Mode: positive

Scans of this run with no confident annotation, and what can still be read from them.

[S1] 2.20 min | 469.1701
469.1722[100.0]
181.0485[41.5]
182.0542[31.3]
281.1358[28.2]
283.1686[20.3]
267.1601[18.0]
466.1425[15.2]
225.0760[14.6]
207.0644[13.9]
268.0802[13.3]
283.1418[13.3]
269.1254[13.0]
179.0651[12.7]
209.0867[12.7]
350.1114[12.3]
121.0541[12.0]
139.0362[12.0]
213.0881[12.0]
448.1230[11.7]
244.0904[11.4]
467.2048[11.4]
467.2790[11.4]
Unassigned.

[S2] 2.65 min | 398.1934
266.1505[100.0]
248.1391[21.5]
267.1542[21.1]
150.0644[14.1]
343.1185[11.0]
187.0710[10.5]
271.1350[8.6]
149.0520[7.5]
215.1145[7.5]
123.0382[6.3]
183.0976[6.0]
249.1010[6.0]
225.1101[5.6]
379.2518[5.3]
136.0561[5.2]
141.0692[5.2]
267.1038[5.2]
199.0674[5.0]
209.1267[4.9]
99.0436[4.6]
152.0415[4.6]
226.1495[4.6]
Mass differences fit C5H8O4 to 266.1505. Small ions: 141.0692 C11H9+.

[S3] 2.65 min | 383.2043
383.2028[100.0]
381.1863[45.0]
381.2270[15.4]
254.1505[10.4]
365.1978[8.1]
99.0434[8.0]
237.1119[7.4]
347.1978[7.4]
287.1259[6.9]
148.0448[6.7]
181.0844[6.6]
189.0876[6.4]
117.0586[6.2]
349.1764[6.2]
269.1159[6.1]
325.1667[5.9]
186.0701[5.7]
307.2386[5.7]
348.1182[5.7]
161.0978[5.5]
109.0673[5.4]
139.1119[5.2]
Small ions: 139.1119 C9H15O+.

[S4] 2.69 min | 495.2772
495.2779[100.0] [C21H44NaO11+ precursor]
267.1579[16.4] [C15H23O4+]
181.0497[7.7] [C9H9O4+]
252.1261[4.2]
182.0577[3.3] [C9H10O4+•]
268.1581[2.7]
265.1476[2.6]
249.0853[2.2]
297.1429[2.2]
249.1102[2.2]
331.1512[2.2]
219.1033[2.1]
269.1139[1.9]
307.1509[1.9]
111.0801[1.8] [C7H11O+]
307.0900[1.8]
477.7289[1.7]
184.0732[1.7] [C9H12O4+•]
312.0676[1.6]
181.0814[1.6]
279.1019[1.6]
284.1526[1.6]
Ion C21H44NaO11+, likely [M+Na]+ of C21H44O11; structure open. This ion alone may not settle the call.

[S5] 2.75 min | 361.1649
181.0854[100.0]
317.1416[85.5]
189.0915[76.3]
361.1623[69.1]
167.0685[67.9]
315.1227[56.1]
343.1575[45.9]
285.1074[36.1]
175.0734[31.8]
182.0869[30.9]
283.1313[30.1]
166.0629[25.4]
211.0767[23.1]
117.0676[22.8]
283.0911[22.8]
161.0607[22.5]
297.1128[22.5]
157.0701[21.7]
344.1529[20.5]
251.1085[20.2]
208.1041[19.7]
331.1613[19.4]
Ion formula C20H25O6+; adduct and structure open. Much of the strong signal is not assigned to this ion.

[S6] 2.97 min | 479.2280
107.0487[100.0] [C7H7O+]
281.1538[34.9] [C19H21O2+]
187.1117[16.5] [C13H15O+]
133.0633[16.0]
317.1795[15.1]
299.1668[14.5]
282.1590[8.2]
477.2518[7.8]
253.1170[7.0]
188.1159[5.6]
181.0465[4.6]
147.0785[4.5]
339.1679[4.4]
238.1014[4.1]
Ion C25H35O9+, likely [M+H]+ of C25H34O9; structure open. This scan alone may not settle the call.
Structure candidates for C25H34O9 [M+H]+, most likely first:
OCC1OC(OC(CCc2ccc(O)cc2)CC(O)CCc2ccc(O)cc2)C(O)C(O)C1O 0.25
OCC1OC(OC(CCCCc2ccc(O)c(O)c2)CCc2ccc(O)cc2)C(O)C(O)C1O 0.09
OCC1OC(OC(CCc2ccc(O)cc2)C(O)CCCc2ccc(O)cc2)C(O)C(O)C1O 0.03
other 0.63

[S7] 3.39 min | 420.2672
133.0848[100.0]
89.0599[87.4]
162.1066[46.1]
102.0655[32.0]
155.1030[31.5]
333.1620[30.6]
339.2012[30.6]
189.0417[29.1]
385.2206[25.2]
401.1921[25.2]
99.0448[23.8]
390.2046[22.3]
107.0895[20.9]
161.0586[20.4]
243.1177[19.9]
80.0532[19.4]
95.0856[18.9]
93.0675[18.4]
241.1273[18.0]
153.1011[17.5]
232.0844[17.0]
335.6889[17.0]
Small ions: 102.0655 C3H8N3O+, 95.0856 C7H11+, 89.0599 C4H9O2+.

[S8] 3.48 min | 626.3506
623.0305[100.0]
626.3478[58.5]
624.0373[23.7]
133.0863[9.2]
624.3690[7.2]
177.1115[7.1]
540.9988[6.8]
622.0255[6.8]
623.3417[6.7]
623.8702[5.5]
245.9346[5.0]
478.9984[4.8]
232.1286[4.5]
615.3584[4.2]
Ion formula probably C30H53NNaO11+. This ion alone may not settle the call. Much of the strong signal is not assigned to this ion.

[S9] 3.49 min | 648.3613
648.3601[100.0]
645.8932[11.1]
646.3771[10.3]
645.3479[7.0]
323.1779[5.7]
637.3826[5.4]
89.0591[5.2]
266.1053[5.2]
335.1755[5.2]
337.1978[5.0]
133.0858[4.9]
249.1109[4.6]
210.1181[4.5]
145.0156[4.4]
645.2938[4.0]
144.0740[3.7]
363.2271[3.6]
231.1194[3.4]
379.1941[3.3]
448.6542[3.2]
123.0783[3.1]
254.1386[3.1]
Small ions: 133.0858 C6H13O3+, 89.0591 C4H9O2+.

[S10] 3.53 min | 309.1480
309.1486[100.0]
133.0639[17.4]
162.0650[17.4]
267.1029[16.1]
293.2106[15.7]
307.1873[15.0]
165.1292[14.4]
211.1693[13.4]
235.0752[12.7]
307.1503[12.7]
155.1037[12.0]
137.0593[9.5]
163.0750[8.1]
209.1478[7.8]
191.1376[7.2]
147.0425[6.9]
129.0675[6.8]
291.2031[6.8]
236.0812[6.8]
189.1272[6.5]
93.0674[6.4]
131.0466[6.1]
Ion formula probably C20H21O3+.

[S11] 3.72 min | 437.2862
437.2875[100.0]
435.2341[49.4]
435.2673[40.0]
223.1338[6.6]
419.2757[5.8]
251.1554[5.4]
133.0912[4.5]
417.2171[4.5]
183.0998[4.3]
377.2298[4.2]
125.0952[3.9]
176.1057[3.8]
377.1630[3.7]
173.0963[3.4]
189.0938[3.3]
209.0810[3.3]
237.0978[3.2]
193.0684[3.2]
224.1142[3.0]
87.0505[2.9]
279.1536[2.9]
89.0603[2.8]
Mass differences fit H2O to 419.2757. Small ions: 89.0603 C4H9O2+.

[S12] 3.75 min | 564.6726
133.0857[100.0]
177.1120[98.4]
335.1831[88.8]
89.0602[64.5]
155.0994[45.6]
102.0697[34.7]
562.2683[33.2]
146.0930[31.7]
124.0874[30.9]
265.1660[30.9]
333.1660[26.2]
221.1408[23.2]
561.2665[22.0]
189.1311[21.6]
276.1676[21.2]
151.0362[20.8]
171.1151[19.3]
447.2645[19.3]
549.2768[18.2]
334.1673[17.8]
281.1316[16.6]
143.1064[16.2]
Small ions: 143.1064 C8H15O2+, 133.0857 C6H13O3+, 89.0602 C4H9O2+.

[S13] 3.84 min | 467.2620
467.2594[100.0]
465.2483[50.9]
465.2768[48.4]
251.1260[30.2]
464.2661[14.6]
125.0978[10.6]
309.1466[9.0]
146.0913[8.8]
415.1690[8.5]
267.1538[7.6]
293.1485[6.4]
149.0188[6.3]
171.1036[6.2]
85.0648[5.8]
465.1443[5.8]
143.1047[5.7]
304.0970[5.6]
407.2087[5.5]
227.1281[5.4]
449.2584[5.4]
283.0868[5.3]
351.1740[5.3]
Small ions: 85.0648 C5H9O+.

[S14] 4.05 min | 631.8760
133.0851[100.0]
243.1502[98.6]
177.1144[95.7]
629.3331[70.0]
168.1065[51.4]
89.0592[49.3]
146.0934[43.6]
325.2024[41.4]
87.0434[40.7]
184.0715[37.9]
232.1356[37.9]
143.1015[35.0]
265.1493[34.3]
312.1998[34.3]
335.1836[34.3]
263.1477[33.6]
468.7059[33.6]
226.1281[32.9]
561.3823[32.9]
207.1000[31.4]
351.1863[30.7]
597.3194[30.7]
Small ions: 89.0592 C4H9O2+, 87.0434 C4H7O2+.

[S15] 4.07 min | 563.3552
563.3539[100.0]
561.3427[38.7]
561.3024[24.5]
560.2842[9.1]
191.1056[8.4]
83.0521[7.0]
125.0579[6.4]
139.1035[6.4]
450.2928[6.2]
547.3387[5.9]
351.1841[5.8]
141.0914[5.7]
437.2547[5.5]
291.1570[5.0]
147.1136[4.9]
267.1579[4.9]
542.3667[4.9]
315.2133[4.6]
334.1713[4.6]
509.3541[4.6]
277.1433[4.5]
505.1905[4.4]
Ion formula probably C30H52NaO8+.

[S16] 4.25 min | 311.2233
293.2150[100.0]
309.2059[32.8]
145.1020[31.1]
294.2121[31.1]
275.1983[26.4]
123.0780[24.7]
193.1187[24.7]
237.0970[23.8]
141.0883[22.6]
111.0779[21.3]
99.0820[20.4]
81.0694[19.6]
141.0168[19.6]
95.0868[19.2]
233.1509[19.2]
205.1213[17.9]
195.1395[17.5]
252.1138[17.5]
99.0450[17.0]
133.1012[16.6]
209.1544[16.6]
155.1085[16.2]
Small ions: 133.1012 C10H13+, 81.0694 C6H9+.

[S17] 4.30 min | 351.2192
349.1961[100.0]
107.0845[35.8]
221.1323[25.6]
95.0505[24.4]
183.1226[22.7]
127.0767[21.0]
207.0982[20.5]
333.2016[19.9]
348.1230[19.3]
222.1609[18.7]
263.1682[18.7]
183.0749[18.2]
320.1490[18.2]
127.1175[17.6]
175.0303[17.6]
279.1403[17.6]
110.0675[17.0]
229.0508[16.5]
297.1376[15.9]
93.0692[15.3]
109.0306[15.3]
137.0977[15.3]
Small ions: 93.0692 C7H9+.

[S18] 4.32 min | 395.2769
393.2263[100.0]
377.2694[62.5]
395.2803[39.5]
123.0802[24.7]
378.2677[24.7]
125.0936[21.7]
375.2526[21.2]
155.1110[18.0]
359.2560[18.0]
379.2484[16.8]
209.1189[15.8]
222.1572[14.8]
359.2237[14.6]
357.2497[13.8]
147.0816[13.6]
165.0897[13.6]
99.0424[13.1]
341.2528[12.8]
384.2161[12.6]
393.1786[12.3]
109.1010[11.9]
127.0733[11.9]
Ion formula C23H39O5+; adduct and structure open. This scan alone may not settle the call. Much of the strong signal is not assigned to this ion.

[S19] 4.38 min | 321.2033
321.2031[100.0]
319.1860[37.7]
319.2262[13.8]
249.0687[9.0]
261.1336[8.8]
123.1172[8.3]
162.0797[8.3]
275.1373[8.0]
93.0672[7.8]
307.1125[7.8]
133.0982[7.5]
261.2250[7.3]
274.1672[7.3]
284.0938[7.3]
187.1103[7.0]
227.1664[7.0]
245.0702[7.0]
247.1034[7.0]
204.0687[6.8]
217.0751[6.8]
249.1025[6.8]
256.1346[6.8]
Small ions: 123.1172 C9H15+.

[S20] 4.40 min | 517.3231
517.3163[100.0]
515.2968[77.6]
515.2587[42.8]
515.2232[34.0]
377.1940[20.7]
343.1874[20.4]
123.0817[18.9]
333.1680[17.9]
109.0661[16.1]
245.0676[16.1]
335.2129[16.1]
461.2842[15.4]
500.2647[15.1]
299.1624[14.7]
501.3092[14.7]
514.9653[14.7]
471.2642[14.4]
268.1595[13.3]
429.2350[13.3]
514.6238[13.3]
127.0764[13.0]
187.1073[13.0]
No annotation.

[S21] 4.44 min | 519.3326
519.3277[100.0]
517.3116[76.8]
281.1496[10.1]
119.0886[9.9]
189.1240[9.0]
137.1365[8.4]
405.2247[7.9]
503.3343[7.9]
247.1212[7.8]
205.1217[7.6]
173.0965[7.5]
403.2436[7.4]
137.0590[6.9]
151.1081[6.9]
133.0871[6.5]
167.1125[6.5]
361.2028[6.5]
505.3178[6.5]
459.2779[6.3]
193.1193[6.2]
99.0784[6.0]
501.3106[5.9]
Ion formula probably C30H47O7+. This scan alone may not settle the call.

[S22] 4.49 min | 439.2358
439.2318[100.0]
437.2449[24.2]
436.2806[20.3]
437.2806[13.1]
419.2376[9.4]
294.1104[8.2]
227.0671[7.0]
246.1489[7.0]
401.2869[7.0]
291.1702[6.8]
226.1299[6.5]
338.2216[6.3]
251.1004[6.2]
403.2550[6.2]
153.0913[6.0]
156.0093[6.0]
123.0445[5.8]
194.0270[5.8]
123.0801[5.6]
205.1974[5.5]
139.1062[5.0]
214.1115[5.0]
Small ions: 153.0913 C9H13O2+, 123.0801 C8H11O+, 123.0445 C7H7O2+.
